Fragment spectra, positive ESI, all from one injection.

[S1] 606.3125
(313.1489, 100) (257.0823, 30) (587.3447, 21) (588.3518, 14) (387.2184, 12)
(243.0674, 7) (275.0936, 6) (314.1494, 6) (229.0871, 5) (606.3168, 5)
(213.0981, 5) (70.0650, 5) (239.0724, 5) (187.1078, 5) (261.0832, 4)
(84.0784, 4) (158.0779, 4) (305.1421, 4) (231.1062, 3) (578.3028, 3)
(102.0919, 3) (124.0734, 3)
Tentative composition C27H45N5NaO9+. Another ion of the same compound would help confirm this. RT 2.1 min.

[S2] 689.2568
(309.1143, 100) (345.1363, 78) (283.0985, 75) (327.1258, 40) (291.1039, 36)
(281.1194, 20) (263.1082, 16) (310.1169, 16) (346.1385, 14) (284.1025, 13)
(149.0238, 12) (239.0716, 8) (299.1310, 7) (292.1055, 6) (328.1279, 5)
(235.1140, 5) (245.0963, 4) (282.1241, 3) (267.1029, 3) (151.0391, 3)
Tentative composition C38H41O12+. RT 2.2 min.

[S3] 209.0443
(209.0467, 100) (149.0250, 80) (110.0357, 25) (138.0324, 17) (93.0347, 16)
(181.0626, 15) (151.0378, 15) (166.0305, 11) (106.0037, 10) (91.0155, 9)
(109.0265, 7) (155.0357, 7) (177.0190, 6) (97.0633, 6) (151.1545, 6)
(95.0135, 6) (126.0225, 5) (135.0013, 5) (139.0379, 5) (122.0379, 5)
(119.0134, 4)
Tentative composition C10H9O5+. RT 2.8 min.

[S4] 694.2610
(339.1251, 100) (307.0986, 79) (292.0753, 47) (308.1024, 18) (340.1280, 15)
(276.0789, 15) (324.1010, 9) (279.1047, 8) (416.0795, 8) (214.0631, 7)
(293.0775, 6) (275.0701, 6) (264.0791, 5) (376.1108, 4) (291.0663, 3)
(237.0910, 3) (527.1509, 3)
[2M+NH4]+ of C20H18O5; probably Terphenyllin, COc1cc(-c2ccc(O)cc2)c(OC)c(O)c1-c1ccc(O)cc1 or a near isomer. Another ion of the same compound would help confirm this. RT 2.9 min.

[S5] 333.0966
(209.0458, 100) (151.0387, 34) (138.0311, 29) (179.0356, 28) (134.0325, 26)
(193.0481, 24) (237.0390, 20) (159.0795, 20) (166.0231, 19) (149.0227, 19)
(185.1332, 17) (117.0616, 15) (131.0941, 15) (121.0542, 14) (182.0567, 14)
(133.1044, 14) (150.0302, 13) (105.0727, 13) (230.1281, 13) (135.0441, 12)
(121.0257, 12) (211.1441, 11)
Tentatively sulochrin, COC(=O)c1cc(O)cc(OC)c1C(=O)c1c(O)cc(C)cc1O or a related isomer (C17H16O7, [M+H]+). RT 2.9 min.
Candidates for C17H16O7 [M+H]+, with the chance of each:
sulochrin, COC(=O)c1cc(O)cc(OC)c1C(=O)c1c(O)cc(C)cc1O, p=0.46
COC(=O)c1cc(OC)cc(O)c1C(=O)c1c(O)cc(C)cc1O, p=0.36
COC(=O)c1cc(O)cc(OC)c1C(=O)c1c(O)ccc(C)c1O, p=0.05
other, p=0.13

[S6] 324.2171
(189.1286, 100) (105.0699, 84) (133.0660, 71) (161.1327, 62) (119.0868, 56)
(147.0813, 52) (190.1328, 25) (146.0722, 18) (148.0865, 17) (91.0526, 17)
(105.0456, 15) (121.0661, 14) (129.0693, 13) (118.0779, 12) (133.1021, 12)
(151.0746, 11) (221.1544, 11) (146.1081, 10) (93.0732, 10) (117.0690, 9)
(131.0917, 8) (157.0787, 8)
Tentative composition C18H30NO4+. RT 3.2 min.

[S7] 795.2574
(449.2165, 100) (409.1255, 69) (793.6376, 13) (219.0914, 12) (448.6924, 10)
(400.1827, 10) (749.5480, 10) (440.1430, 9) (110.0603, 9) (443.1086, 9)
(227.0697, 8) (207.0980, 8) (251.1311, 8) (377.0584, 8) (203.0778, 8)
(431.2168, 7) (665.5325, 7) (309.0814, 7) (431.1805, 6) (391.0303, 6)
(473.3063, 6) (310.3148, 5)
Tentative composition C42H44NaO14+. A better scan would help confirm this. RT 3.3 min.

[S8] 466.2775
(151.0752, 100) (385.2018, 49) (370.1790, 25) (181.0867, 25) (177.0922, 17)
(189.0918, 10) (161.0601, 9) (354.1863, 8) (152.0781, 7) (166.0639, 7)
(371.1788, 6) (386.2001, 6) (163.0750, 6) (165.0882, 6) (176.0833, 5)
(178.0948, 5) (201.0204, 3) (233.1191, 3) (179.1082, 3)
[M+NH4]+ of C25H36O7; best candidate, uncertain: COCC(Cc1ccc(OC)c(OC)c1)C(COC)Cc1cc(OC)c(OC)c(OC)c1. Likely class: Dibenzylbutane lignans. RT 3.6 min.
Candidates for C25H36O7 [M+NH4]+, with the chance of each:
COCC(Cc1ccc(OC)c(OC)c1)C(COC)Cc1cc(OC)c(OC)c(OC)c1, p=0.63
other, p=0.37

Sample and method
Acquired on: Maxis II HD Bruker q-TOF
Preparation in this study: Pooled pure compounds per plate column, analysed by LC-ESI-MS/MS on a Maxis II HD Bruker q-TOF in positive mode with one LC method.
Material: methyl 2-(2,6-dihydroxy-4-methylbenzoyl)-3-hydroxy-5-methoxybenzoate
Run type: standard
Title: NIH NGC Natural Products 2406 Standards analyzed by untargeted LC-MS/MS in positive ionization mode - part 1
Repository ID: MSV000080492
